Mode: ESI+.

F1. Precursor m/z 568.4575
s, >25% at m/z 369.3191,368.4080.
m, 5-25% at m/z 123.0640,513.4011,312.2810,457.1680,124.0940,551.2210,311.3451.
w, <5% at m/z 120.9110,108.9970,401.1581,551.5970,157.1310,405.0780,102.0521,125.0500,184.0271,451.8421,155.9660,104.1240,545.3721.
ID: Best ion formula, uncertain: C33H62NO6+. tR 22.3 min.

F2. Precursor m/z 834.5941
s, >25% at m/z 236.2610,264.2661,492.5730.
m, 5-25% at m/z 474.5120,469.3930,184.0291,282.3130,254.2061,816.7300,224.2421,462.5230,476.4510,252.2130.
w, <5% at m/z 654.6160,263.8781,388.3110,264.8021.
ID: Best ion formula, uncertain: C44H84NO13+. tR 22.3 min.

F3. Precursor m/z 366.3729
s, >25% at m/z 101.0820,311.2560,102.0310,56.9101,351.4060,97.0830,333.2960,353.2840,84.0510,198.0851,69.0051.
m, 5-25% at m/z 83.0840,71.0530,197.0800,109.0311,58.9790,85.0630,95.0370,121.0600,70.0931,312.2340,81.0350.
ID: Composition C24H48NO+; not identified further. A better scan would help confirm this. Some main peaks are unassigned, so the spectrum may be mixed. tR 22.3 min.

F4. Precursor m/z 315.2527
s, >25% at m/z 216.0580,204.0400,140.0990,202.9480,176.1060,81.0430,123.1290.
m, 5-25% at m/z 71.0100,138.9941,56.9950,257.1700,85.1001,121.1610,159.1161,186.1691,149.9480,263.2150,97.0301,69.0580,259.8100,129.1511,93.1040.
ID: Composition C18H35O4+; not identified further. A better scan would help confirm this. Some main peaks are unassigned, so the spectrum may be mixed. tR 22.3 min.

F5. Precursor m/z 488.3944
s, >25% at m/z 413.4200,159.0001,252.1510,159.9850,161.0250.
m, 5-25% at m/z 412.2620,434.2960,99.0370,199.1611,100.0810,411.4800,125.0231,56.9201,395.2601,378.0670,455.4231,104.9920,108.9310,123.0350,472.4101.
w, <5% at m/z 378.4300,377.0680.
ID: Composition C27H54NO6+; not identified further. A better scan would help confirm this. Some main peaks are unassigned, so the spectrum may be mixed. tR 22.3 min.

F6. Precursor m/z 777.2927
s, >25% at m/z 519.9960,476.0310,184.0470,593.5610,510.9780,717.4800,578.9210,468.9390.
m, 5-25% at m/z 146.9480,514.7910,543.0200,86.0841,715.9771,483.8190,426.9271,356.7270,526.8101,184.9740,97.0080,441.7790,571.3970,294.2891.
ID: Best ion formula, uncertain: C33H49N2O19+. This ion alone may not settle the call. Some main peaks are unassigned, so the spectrum may be mixed. tR 22.3 min.

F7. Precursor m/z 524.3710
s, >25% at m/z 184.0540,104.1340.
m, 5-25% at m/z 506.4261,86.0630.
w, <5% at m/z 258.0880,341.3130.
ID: Composition C26H55NO7P+; not identified further. A better scan would help confirm this. tR 22.3 min.

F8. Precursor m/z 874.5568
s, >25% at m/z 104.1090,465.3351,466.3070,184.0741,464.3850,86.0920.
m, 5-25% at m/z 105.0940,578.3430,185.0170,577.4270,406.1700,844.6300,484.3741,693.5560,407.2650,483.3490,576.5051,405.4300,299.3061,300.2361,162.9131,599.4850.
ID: Best ion formula, uncertain: C47H82NNaO10P+. tR 22.3 min.

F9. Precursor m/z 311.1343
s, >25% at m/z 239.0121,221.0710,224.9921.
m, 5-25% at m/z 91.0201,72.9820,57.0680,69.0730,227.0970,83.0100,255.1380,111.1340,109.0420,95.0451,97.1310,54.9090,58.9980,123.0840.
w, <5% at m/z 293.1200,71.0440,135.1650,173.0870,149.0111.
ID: Likely siloxane background ion. A better scan would help confirm this. tR 22.3 min.

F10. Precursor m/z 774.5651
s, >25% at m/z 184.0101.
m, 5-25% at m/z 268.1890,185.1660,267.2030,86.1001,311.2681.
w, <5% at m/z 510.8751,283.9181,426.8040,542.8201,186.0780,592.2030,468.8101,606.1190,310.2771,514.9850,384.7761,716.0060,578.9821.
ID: Best ion formula, uncertain: C42H81NO9P+. A better scan would help confirm this. tR 22.3 min.

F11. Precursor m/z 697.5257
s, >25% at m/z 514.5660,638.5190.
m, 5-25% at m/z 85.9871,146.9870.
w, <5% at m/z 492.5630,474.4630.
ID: Likely inorganic or metal-containing ion. tR 22.3 min.

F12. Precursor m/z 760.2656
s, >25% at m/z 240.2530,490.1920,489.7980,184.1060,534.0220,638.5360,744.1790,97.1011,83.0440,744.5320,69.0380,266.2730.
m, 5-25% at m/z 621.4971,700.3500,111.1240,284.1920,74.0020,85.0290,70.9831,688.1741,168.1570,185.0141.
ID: Best ion formula, uncertain: C33H46NO19+. Some main peaks are unassigned, so the spectrum may be mixed. tR 22.3 min.

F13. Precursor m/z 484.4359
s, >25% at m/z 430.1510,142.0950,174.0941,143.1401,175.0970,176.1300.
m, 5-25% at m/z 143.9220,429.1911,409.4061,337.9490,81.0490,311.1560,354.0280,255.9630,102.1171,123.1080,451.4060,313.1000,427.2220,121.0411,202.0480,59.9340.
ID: Best ion formula, uncertain: C29H58NO4+. A better scan would help confirm this. Some main peaks are unassigned, so the spectrum may be mixed. tR 22.3 min.

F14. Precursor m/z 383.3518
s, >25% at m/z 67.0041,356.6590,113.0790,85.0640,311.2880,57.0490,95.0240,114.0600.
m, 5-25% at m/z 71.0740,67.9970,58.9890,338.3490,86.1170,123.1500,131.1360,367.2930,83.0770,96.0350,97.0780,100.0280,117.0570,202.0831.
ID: Best ion formula, uncertain: C24H47O3+. Some main peaks are unassigned, so the spectrum may be mixed. tR 22.3 min.

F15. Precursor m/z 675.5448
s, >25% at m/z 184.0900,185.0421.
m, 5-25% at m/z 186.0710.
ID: Composition C37H76N2O6P+; not identified further. A better scan would help confirm this. tR 22.3 min.

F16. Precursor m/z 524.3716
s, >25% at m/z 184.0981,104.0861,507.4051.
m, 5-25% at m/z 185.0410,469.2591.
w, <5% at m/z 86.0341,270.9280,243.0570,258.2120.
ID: Composition C26H55NO7P+; not identified further. A better scan would help confirm this. Some main peaks are unassigned, so the spectrum may be mixed. tR 22.3 min.

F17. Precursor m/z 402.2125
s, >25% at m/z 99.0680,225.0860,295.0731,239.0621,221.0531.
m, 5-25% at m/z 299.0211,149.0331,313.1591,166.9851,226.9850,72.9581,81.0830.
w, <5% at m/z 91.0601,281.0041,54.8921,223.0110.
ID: Likely siloxane background ion. A better scan would help confirm this. tR 22.3 min.

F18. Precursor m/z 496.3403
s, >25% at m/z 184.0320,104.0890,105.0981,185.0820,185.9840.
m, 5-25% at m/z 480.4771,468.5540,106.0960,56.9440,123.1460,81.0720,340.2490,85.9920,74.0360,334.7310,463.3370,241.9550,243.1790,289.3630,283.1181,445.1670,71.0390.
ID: Composition C24H51NO7P+; not identified further. A better scan would help confirm this. Some main peaks are unassigned, so the spectrum may be mixed. tR 22.3 min.

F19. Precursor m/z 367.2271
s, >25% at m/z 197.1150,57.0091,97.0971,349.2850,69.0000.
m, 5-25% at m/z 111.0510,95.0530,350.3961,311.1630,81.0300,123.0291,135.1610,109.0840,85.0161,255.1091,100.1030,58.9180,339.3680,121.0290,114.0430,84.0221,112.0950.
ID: Mass differences fit C4H8 to 311.1630. tR 22.3 min.

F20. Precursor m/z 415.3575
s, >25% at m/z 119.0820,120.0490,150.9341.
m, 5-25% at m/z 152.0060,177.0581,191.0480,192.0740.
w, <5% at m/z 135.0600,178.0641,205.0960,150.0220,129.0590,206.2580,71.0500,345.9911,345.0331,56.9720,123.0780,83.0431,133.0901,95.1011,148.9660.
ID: Composition C28H47O2+; not identified further. A better scan would help confirm this. Some main peaks are unassigned, so the spectrum may be mixed. tR 22.3 min.

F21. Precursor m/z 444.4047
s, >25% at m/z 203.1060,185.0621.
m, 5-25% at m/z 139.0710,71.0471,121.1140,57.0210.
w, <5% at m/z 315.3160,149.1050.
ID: Best ion formula, uncertain: C26H54NO4+. tR 22.3 min.

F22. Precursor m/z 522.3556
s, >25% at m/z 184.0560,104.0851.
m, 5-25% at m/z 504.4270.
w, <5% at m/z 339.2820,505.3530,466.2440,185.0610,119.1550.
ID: Composition C26H53NO7P+; not identified further. A better scan would help confirm this. tR 22.3 min.

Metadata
Source: Homo sapiens
MS platform: Orbitrap Eclipse
Material: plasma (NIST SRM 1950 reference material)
Method: MS/MS in quadrupole linear ion trap
Title: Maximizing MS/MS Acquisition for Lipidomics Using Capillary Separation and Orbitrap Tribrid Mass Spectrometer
